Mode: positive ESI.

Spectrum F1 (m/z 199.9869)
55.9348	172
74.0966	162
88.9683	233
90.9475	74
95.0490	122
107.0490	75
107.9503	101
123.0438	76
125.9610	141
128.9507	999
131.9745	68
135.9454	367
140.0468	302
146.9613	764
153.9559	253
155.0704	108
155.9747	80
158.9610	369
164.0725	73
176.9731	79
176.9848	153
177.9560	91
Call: Reads as inorganic or metal-containing ion. Retention 0.7 min.

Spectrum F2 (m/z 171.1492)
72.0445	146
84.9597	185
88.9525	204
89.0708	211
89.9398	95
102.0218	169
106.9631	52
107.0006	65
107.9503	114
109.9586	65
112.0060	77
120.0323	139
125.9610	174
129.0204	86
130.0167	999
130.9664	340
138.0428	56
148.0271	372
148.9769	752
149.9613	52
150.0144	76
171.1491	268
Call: The ion is C9H19N2O+. A better scan would help confirm this. Some main peaks are unassigned, so the spectrum may be mixed. Retention 0.2 min.

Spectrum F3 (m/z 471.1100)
85.0288	93	C4H5O2+
97.0291	130	C5H5O2+
123.0452	117	C7H7O2+
139.0407	423
157.0504	120	C7H9O4+
223.0729	70	C13H12NaO2+
291.0873	145	C15H15O6+ loss of C3H9NaO7
321.0631	87	C15H13O8+ loss of C3H11NaO5
458.8779	93
471.1089	999	C18H24NaO13+ precursor
Call: Likely formula C18H24O13 ([M+Na]+, ion C18H24NaO13+). Another ion of the same compound would help confirm this. Retention 0.6 min.

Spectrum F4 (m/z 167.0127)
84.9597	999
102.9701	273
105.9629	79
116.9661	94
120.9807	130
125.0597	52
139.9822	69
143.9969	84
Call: Reads as inorganic or metal-containing ion. Retention 0.7 min.

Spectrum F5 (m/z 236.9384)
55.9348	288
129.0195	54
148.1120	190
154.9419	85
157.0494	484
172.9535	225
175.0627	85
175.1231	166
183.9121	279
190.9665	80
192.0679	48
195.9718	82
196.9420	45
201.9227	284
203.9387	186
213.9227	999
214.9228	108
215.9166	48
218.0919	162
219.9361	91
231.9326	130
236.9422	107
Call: Reads as inorganic or metal-containing ion. Retention 0.7 min.

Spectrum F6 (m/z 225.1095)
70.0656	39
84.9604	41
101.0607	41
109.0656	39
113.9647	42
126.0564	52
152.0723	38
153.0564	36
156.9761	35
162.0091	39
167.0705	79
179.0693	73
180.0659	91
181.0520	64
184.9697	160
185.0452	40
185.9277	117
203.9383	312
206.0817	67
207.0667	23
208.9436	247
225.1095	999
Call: By mass alone: 101.0607 C5H9O2+. Formula: undetermined. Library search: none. Retention 0.7 min.

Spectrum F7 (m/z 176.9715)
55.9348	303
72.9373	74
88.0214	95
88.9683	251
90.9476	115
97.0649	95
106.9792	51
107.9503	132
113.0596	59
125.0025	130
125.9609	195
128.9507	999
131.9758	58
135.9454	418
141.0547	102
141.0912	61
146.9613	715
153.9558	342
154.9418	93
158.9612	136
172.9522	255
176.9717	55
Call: Reads as inorganic or metal-containing ion. Retention 0.7 min.

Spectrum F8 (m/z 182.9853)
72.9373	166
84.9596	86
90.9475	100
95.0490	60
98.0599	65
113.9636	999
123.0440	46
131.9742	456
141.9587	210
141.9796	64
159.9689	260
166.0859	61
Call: Reads as inorganic or metal-containing ion. Retention 0.6 min.

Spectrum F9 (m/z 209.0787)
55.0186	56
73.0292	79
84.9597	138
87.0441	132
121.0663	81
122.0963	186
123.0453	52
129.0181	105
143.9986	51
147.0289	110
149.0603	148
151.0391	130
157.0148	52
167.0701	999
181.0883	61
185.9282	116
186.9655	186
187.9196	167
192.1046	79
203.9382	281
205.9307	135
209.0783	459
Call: Tentative composition C9H14NaO4+. Another ion of the same compound would help confirm this. Retention 0.7 min.

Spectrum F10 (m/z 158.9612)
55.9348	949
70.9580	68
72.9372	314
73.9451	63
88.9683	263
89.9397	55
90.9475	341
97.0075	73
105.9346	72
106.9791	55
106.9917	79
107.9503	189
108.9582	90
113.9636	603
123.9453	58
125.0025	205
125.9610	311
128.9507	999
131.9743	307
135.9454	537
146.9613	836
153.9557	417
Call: Reads as inorganic or metal-containing ion. Retention 0.1 min.

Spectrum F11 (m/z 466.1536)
57.0342	47	C3H5O+
69.0336	414	C4H5O+
85.0284	268	C4H5O2+
87.0439	521	C4H7O2+
97.0283	584	C5H5O2+
107.0503	111	C7H7O+
115.0389	999	C5H7O3+
116.0432	40
127.0405	50
133.0495	855	C5H9O4+
134.0542	50
137.0234	179	C7H5O3+
137.0597	188	C8H9O2+
139.0390	200	C7H7O3+
145.0509	51
150.0780	143
155.0338	902	C7H7O4+
168.0308	91
305.1230	41	C13H21O8+ loss of C5H7NO5
447.3553	116
Call: Likely formula C18H24O13 ([M+NH4]+, ion C18H28NO13+). A better scan would help confirm this. Retention 0.6 min.
Chance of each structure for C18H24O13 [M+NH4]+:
O=C(OC1OC(COC2OCC(O)(CO)C2O)C(O)C(O)C1O)c1ccc(O)c(O)c1 (0.11)
O=C(O)c1ccc(O)c(OC2OC(COC3OCC(O)(CO)C3O)C(O)C(O)C2O)c1 (in silico) (0.03)
O=C(O)c1ccc(OC2OC(COC3OCC(O)(CO)C3O)C(O)C(O)C2O)c(O)c1 (in silico) (0.03)
something else (0.83)

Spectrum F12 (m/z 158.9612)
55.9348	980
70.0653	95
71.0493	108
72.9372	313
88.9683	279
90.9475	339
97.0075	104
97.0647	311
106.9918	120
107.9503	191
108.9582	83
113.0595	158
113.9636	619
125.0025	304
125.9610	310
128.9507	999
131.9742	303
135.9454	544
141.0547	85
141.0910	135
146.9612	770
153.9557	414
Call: Reads as inorganic or metal-containing ion. Retention 0.6 min.

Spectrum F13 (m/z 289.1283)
60.0560	192
97.0286	35	C5H5O2+ loss of C9H12N4O
123.0440	254	C7H7O2+ loss of C7H10N4O
135.0456	68
139.0390	521	C7H7O3+ loss of C7H10N4
147.0460	92
165.0548	103	C9H9O3+ loss of C5H8N4
185.0619	34
198.0878	100	C8H12N3O3+ loss of C6H5N
202.0892	54
212.0707	326	C13H10NO2+ loss of CH7N3O
213.0771	66	C11H9N4O+ loss of C3H8O2
228.1152	46
230.0808	603	C13H12NO3+ loss of CH5N3
231.0876	96	C11H11N4O2+ loss of C3H6O
244.1103	29
248.9032	31
265.8985	120
267.8869	88
271.1181	535	C14H15N4O2+ loss of H2O
272.1255	75
289.1283	999	C14H17N4O3+ precursor
Call: Tentative composition C14H17N4O3+. Retention 0.7 min.

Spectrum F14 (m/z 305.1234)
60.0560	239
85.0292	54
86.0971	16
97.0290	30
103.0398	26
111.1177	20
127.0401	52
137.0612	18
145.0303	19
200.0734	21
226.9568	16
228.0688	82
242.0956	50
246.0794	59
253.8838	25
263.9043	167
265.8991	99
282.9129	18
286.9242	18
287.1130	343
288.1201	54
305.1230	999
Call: Mass differences fit H2O to 287.1130. By mass alone: 111.1177 C8H15+, 85.0292 C4H5O2+. Formula: undetermined. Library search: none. Retention 0.7 min.

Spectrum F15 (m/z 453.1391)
85.0288	47	C4H5O2+
123.0439	497	C7H7O2+
139.0390	999	C7H7O3+
140.0431	47
147.0457	149
165.0546	206	C9H9O3+
181.0506	44	C9H9O4+
291.0854	209	C15H15O6+ loss of C6H10O5
Call: Tentatively Catechin 7-O-glucopyranoside, OCC1OC(Oc2cc(O)c3c(c2)OC(c2ccc(O)c(O)c2)C(O)C3)C(O)C(O)C1O or a related isomer (C21H24O11, [M+H]+). Class: Flavonoids. Retention 0.7 min.
Chance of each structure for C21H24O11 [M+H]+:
Catechin 7-O-glucopyranoside, OCC1OC(Oc2cc(O)c3c(c2)OC(c2ccc(O)c(O)c2)C(O)C3)C(O)C(O)C1O (0.50)
Catechin-5-O-glucoside, OCC1OC(Oc2cc(O)cc3c2CC(O)C(c2ccc(O)c(O)c2)O3)C(O)C(O)C1O (0.17)
Catechin 4'-O-glucopyranoside, OCC1OC(Oc2ccc(C3Oc4cc(O)cc(O)c4CC3O)cc2O)C(O)C(O)C1O (0.07)
Catechin 3'-glucoside, OCC1OC(Oc2cc(C3Oc4cc(O)cc(O)c4CC3O)ccc2O)C(O)C(O)C1O (0.05)
something else (0.21)

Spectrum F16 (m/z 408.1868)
167.0702	999	C9H11O3+
168.0735	114
193.0863	48	C11H13O3+
211.0965	145	C11H15O4+ loss of C6H15NO6
229.1066	99	C11H17O5+ loss of C6H13NO5
Call: Tentatively COc1cc(CC(O)CO)cc(OC)c1OC1OC(CO)C(O)C(O)C1O or a related isomer (C17H26O10, [M+NH4]+). Retention 0.6 min.
Chance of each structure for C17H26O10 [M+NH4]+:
COc1cc(CC(O)CO)cc(OC)c1OC1OC(CO)C(O)C(O)C1O (0.53)
Todatriol glucoside, COc1cc(CC(O)COC2OC(CO)C(O)C(O)C2O)cc(O)c1OC (0.10)
COc1cc(CC(O)COC2OC(CO)C(O)C(O)C2O)cc(OC)c1O (0.06)
something else (0.31)

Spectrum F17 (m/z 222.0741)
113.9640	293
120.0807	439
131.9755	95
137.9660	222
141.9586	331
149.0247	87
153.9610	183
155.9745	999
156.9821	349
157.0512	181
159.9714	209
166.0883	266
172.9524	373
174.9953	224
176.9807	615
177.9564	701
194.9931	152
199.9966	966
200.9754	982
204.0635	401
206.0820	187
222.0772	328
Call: Tentative composition C9H13NNaO4+. Some main peaks are unassigned, so the spectrum may be mixed. Retention 0.7 min.

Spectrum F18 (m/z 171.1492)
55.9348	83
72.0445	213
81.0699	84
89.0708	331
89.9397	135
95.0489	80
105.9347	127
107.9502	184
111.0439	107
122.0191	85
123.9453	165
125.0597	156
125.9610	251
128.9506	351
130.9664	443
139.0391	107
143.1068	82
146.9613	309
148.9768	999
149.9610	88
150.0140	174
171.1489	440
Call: Tentative composition C9H19N2O+. Some main peaks are unassigned, so the spectrum may be mixed. Retention 0.5 min.

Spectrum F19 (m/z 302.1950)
62.0608	68	C2H8NO+
81.0698	48	C6H9+
84.0815	41	C5H10N+
102.0912	999	C5H12NO+
103.0956	52
123.0444	56	C7H7O2+ loss of C8H21NO3
123.1166	261	C9H15+ loss of C6H13NO5
137.0596	213	C8H9O2+ loss of C7H19NO3
151.0388	104	C8H7O3+ loss of C7H21NO2
302.1949	632	C15H28NO5+ precursor
Call: [M+H]+ of C15H27NO5; best candidate, uncertain: CC1(C)CC(OC(=O)CCC(=O)O)CC(C)(C)N1CCO. Retention 0.6 min.
Chance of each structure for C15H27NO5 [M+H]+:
CC1(C)CC(OC(=O)CCC(=O)O)CC(C)(C)N1CCO (0.62)
CC1(C)CC(O)CC(C)(C)N1CCOC(=O)CCC(=O)O (0.05)
CCON1C(C)(C)CC(OC(=O)CCC(=O)O)CC1(C)C (0.04)
CC(O)N1C(C)(C)CC(OC(=O)CCC(=O)O)CC1(C)C (0.03)
something else (0.26)

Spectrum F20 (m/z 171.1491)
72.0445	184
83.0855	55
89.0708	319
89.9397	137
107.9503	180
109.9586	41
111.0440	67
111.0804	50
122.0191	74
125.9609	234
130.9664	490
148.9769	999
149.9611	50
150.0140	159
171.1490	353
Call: Tentative composition C9H19N2O+. Some main peaks are unassigned, so the spectrum may be mixed. Retention 0.7 min.

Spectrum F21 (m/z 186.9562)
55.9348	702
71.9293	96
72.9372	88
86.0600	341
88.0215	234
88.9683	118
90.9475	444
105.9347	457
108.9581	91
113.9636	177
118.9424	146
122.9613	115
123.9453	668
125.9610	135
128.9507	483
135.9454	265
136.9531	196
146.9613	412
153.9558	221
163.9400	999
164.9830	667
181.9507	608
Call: Reads as inorganic or metal-containing ion. Retention 0.1 min.

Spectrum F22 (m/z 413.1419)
65.0485	11
103.0395	14	C4H7O3+
105.9781	14
117.0906	13	C6H13O2+
185.0428	37
189.0551	18	C11H9O3+
199.0078	15	C4H7O9+
250.0848	87
251.0883	177	C11H16NaO5+ loss of C6H10O5
298.7773	17
301.1453	15
413.1416	999	C17H26NaO10+ precursor
Call: Tentatively COc1cc(CC(O)CO)cc(OC)c1OC1OC(CO)C(O)C(O)C1O or a related isomer (C17H26O10, [M+Na]+). Retention 0.6 min.
Chance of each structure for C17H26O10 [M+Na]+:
COc1cc(CC(O)CO)cc(OC)c1OC1OC(CO)C(O)C(O)C1O (0.60)
something else (0.40)

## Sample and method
Species: Homo sapiens
Acquired on: Q Exactive
Preparation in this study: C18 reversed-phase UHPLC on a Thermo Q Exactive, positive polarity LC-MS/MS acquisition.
Material: feces
Method: C18 RP-UHPLC, positive mode, Q Exactive
Dataset: ONR HumanStudy
